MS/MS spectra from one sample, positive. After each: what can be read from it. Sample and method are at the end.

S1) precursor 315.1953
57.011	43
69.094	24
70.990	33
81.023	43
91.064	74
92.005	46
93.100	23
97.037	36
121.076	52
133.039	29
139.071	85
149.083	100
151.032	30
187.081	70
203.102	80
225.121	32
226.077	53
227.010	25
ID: Unassigned. Eluted at 12.1 min.

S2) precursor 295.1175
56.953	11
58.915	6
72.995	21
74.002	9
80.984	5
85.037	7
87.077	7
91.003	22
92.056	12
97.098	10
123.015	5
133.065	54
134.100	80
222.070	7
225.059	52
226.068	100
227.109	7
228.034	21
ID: Likely siloxane background ion. This scan alone may not settle the call. Estimated probability 0.93. Eluted at 12.1 min.

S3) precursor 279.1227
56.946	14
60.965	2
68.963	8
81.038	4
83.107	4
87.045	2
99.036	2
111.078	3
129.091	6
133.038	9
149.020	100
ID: Composition C15H19O5+; not identified further. This scan alone may not settle the call. Much of the strong signal is not assigned to this ion. Eluted at 12.1 min.

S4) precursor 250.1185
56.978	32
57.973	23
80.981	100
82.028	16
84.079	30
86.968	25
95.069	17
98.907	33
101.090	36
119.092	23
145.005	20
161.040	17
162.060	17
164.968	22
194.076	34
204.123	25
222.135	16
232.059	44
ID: No confident match or formula. Eluted at 12.1 min.

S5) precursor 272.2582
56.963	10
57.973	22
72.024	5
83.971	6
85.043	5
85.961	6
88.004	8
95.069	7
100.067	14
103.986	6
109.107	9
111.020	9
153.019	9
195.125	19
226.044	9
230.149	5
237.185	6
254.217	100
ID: Tentative composition C16H34NO2+. Much of the strong signal is not assigned to this ion. Eluted at 12.1 min.

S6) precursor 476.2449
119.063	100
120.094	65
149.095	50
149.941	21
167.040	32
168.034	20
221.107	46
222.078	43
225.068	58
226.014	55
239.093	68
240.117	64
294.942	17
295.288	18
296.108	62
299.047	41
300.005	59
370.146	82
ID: Likely siloxane background ion. This scan alone may not settle the call. Estimated probability 0.93. Eluted at 12.1 min.

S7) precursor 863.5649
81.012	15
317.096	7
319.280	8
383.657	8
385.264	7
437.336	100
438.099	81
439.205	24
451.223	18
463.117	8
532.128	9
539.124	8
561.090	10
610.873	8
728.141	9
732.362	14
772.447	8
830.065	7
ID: Tentative composition C50H80NaO10+. Eluted at 12.1 min.

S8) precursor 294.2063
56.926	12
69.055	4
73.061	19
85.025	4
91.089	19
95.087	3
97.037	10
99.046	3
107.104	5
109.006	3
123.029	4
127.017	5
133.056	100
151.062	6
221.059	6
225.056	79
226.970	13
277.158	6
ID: Tentative composition C17H28NO3+. Much of the strong signal is not assigned to this ion. Eluted at 12.1 min.

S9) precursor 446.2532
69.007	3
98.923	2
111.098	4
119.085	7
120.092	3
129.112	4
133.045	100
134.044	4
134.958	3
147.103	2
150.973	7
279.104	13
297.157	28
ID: Tentative composition C25H36NO6+. This scan alone may not settle the call. Much of the strong signal is not assigned to this ion. Eluted at 12.1 min.

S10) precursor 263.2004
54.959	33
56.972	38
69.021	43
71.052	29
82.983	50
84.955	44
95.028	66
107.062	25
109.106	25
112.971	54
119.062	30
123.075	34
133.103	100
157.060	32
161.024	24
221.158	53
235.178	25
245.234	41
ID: Unknown. Eluted at 12.1 min.

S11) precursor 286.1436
56.951	3
68.982	3
84.102	3
112.058	5
135.029	14
171.062	4
172.961	2
201.077	100	C12H11NO2+•
268.318	3
ID: Tentative composition C17H20NO3+. Estimated probability 0.74. Eluted at 12.1 min.

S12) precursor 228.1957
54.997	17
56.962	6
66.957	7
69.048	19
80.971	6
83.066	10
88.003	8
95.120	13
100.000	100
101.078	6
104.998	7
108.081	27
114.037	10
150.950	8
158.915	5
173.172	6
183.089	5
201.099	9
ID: Tentative composition C13H26NO2+. Much of the strong signal is not assigned to this ion. Eluted at 12.1 min.

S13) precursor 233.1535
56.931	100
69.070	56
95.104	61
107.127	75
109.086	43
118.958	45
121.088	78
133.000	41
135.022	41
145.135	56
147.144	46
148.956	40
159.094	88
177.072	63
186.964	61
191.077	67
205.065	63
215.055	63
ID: Unknown. Eluted at 12.1 min.

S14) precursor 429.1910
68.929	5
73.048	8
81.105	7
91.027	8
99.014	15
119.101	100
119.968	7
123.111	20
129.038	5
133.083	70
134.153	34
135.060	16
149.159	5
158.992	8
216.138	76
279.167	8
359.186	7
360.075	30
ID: Tentative composition C24H29O7+. Another ion of the same compound would help confirm this. Much of the strong signal is not assigned to this ion. Eluted at 12.1 min.

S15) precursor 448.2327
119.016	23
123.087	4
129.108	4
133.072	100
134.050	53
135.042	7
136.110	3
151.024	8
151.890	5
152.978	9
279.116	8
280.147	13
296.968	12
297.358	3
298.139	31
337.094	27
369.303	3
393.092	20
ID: Tentative composition C24H34NO7+. This scan alone may not settle the call. Eluted at 12.1 min.

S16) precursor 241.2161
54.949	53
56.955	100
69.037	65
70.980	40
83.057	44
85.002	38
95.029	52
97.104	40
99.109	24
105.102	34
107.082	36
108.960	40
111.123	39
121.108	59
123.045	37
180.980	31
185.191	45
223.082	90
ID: Tentative composition C15H29O2+. Much of the strong signal is not assigned to this ion. Eluted at 12.1 min.

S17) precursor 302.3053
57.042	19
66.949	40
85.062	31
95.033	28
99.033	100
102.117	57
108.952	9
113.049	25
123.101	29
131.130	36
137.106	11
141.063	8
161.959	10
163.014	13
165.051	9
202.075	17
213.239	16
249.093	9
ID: Tentative composition C18H40NO2+. Much of the strong signal is not assigned to this ion. Eluted at 12.1 min.

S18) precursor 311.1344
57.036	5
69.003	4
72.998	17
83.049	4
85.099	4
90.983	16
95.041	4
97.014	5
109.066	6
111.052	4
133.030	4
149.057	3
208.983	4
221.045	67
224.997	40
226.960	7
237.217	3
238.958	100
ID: Likely siloxane background ion. This scan alone may not settle the call. Estimated probability 0.93. Eluted at 12.1 min.

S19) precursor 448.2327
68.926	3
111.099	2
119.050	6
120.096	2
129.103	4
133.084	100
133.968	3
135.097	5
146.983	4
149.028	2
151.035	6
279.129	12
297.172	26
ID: Tentative composition C24H34NO7+. This scan alone may not settle the call. Much of the strong signal is not assigned to this ion. Eluted at 12.1 min.

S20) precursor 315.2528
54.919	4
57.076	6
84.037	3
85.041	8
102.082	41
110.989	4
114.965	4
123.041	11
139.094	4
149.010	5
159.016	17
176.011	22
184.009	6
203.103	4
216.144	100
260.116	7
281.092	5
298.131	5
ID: Tentative composition C18H35O4+. This scan alone may not settle the call. Much of the strong signal is not assigned to this ion. Eluted at 12.1 min.

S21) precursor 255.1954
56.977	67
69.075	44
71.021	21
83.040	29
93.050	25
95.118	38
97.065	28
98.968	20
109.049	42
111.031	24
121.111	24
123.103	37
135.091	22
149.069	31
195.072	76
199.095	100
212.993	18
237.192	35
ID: Tentative composition C15H27O3+. Much of the strong signal is not assigned to this ion. Eluted at 12.1 min.

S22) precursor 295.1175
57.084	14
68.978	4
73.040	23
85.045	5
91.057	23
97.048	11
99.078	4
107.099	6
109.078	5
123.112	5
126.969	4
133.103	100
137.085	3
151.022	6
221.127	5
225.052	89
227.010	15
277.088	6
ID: Likely siloxane background ion. This scan alone may not settle the call. Estimated probability 0.93. Eluted at 12.1 min.

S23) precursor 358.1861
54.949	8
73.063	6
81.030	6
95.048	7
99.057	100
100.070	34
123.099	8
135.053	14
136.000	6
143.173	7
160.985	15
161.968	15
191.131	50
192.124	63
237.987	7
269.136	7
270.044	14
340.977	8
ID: Composition C17H28NO7+; not identified further. This scan alone may not settle the call. Much of the strong signal is not assigned to this ion. Eluted at 12.1 min.

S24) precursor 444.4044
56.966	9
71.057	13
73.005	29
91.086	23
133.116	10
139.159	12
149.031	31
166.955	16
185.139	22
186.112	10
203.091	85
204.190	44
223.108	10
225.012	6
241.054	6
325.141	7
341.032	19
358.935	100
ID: Composition C26H54NO4+; not identified further. This scan alone may not settle the call. Much of the strong signal is not assigned to this ion. Eluted at 12.1 min.

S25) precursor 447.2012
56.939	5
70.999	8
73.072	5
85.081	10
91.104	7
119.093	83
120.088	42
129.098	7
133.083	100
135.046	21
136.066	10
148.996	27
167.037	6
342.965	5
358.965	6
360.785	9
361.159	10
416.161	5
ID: Tentative composition C24H31O8+. This scan alone may not settle the call. Much of the strong signal is not assigned to this ion. Eluted at 12.1 min.

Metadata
Sample origin: Homo sapiens
Mass spectrometer: Orbitrap Eclipse
Study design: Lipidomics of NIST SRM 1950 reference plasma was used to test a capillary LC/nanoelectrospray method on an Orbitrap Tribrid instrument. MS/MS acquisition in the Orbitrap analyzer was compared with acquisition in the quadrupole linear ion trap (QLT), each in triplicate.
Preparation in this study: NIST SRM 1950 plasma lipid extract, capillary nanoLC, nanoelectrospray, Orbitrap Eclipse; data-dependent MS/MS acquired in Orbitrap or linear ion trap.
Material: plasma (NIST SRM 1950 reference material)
Method: MS/MS in quadrupole linear ion trap
Data set: Maximizing MS/MS Acquisition for Lipidomics Using Capillary Separation and Orbitrap Tribrid Mass Spectrometer
Keywords: lipidomics, nanoLC, tribrid instrument
